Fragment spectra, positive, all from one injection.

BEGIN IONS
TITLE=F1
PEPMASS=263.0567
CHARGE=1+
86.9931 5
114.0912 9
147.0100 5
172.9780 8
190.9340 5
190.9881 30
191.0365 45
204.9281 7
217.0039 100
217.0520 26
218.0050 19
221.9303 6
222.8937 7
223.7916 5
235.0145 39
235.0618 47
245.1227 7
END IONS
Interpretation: Ion formula probably C13H12ClN2O2+. (p = 0.51). Observed at 1.0 min.
Assigned peaks: 191.0365: C10H8ClN2+; 217.0039: C12H6ClO2+; 217.0520: C12H10ClN2+

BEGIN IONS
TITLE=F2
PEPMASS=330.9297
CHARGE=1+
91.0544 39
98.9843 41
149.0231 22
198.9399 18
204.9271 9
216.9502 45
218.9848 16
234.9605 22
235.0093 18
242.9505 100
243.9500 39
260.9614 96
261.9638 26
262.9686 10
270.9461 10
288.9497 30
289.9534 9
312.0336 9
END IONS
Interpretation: Reads as inorganic or metal-containing ion. (p = 0.80). Observed at 1.1 min.

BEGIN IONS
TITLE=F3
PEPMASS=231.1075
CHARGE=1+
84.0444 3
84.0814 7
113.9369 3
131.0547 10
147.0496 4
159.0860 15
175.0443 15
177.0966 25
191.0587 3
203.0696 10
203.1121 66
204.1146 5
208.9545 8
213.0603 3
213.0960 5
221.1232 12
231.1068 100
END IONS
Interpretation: Mass differences fit CO to 203.1121. Observed at 1.2 min.

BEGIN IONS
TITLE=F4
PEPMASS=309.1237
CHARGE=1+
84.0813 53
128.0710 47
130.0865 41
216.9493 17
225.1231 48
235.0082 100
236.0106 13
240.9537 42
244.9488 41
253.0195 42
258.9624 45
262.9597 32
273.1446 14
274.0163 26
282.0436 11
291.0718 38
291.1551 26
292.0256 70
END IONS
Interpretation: Fragments with one fitting formula: 130.0865 C6H12NO2+, 128.0710 C6H10NO2+, 84.0813 C5H10N+. Often a marker: 84.0813 (lysine or pipecolate immonium); isomers are possible. Observed at 1.2 min.

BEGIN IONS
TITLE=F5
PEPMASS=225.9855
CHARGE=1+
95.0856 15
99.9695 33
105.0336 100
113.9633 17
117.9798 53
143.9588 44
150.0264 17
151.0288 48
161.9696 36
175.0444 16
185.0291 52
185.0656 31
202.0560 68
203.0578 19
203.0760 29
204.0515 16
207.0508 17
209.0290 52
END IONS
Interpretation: Likely iron adduct ion: FeC7H10N2OS+. This scan alone may not settle the call. (p = 0.76). Observed at 1.1 min.

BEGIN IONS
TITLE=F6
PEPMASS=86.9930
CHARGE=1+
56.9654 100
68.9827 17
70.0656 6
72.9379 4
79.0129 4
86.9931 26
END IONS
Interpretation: Reads as inorganic or metal-containing ion. (p = 0.65). Observed at 1.1 min.

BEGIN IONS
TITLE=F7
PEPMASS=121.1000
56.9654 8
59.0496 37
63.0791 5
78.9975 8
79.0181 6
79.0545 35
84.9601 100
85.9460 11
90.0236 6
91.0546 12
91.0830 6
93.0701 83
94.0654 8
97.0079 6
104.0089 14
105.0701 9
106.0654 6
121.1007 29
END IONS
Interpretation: Mass differences fit C2H4 to 93.0701, C3H6 to 79.0545. Fragments with one fitting formula: 105.0701 C8H9+, 93.0701 C7H9+, 91.0546 C7H7+, 79.0545 C6H7+. Observed at 0.2 min.

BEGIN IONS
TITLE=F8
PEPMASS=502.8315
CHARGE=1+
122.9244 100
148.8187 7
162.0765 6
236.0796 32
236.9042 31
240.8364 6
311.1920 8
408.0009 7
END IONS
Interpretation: Reads as inorganic or metal-containing ion. (p = 0.80). Observed at 1.2 min.

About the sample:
Organisms in the study include: Bacteria, Fungi
Instrument: Q Exactive Plus
Run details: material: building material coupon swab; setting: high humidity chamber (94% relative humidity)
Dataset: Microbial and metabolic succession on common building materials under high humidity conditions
Tags: metabolomics, built environment
Accession: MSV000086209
